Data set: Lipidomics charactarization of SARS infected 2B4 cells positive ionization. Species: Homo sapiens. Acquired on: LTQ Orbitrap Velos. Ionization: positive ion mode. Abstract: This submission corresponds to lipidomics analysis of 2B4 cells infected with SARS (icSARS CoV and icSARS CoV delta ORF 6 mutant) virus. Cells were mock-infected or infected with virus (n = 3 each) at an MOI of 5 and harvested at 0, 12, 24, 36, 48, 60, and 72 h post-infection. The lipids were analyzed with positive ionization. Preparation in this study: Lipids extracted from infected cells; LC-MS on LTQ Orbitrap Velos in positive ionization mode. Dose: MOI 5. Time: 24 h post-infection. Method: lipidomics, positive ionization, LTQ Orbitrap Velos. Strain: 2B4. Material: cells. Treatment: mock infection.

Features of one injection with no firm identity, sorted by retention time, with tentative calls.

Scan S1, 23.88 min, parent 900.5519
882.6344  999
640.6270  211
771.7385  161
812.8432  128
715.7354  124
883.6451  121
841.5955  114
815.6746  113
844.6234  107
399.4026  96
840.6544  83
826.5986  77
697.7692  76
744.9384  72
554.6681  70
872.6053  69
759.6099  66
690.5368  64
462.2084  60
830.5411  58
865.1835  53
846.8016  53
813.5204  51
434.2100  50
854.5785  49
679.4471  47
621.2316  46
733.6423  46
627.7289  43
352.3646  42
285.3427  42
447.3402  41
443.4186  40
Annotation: Ion formula probably C47H83NO13P+. Another ion of the same compound would help confirm this. Much of the strong signal is not assigned to this ion.

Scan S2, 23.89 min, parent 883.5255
623.5209  999 (C38H71O6+)
367.2300  121 (C17H35O8+)
313.2270  102
865.5278  47
Annotation: A weak lead: PI 38:6, C47H79O13P, [M+H]+. This scan alone may not settle the call. (p = 0.67)

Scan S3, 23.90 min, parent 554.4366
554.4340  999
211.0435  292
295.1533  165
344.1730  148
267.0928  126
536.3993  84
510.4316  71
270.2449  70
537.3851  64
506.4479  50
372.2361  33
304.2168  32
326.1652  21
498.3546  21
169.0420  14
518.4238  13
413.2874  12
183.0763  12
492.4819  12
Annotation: Ion formula probably C32H60NO6+. This scan alone may not settle the call.

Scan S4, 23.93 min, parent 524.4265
506.4147  999 (C31H56NO4+)
507.4112  186
184.0352  171 (C8H8O5+•)
270.2595  167
Annotation: Ion formula probably C31H58NO5+. This scan alone may not settle the call. (p = 0.76)

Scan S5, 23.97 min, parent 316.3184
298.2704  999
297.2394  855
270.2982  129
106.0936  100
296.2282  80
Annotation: Ion formula probably C19H42NO2+.

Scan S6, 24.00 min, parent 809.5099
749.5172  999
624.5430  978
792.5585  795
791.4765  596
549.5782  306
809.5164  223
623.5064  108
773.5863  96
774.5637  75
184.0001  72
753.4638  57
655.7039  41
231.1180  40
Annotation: Ion formula probably C41H78O13P+. This scan alone may not settle the call.

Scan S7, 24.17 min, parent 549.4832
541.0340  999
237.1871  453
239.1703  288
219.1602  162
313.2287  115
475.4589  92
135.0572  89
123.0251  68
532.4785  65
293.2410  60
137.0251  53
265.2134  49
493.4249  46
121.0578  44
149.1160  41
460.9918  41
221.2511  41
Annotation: Ion formula C35H65O4+; adduct and structure open. This scan alone may not settle the call.

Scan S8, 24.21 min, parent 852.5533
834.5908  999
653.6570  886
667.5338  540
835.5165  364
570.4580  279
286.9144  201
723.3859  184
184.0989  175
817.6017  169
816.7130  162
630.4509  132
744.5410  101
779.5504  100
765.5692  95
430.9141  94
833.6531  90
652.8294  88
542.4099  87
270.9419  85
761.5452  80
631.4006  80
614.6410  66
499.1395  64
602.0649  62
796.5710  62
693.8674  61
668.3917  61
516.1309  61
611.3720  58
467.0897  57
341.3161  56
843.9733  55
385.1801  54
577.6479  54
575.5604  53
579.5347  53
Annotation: Ion formula probably C43H83NO13P+. This scan alone may not settle the call. Much of the strong signal is not assigned to this ion.

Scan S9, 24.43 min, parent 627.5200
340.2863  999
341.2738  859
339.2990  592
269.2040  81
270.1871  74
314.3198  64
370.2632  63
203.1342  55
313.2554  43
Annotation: Ion formula probably C41H69O4+. What was isolated is the M+2 isotope of that ion.

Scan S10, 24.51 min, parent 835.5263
650.5376  999
575.5112  995 (C39H68NaO+)
817.5792  597
816.6536  164
482.4091  128 (C33H54O2+•)
818.5413  119
483.3603  111
649.6584  108
799.6472  108
183.9894  66
624.4905  52
779.3694  51
611.3209  44
550.3651  42
Annotation: Ion formula probably C48H76NaO10+. (p = 0.57)

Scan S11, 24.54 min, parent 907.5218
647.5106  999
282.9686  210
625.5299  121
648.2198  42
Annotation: C47H81NaO13P+; most likely C47H81O13P as [M+Na]+. No structure assigned. This scan alone may not settle the call. (p = 0.75)

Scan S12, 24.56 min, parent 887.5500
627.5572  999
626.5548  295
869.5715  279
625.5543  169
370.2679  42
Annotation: A weak lead: PI 38:5, C47H81O13P, [M+H]+. What was isolated is the M+2 isotope of that ion. (p = 0.62)

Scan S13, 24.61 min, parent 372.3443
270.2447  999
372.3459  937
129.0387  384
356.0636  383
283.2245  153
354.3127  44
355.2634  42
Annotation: Ion formula probably C22H46NO3+. This scan alone may not settle the call.

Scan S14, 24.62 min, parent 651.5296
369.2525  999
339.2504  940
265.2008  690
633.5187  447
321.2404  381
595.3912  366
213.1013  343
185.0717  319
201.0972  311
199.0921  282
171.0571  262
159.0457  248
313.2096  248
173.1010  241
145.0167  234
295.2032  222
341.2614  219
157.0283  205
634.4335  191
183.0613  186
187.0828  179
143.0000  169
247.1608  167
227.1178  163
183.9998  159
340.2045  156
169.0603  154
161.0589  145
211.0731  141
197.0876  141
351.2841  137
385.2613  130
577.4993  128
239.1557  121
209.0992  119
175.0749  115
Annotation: Ion formula C43H71O4+; adduct and structure open. This scan alone may not settle the call. Much of the strong signal is not assigned to this ion.

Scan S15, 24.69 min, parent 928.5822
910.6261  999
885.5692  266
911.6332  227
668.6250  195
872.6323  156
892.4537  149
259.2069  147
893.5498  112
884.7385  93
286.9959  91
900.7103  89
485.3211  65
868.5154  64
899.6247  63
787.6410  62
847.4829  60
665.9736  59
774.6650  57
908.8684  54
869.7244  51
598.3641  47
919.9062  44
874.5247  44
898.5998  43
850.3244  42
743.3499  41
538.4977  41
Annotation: Ion formula probably C49H87NO13P+.

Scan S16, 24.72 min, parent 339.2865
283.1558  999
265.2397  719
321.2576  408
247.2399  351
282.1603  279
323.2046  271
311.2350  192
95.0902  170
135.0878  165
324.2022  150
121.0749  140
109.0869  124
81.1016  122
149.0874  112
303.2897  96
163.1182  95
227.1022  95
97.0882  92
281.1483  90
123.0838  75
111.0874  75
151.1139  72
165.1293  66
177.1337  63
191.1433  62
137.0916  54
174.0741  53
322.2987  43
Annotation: Ion formula C21H39O3+; adduct and structure open. This scan alone may not settle the call. Much of the strong signal is not assigned to this ion.
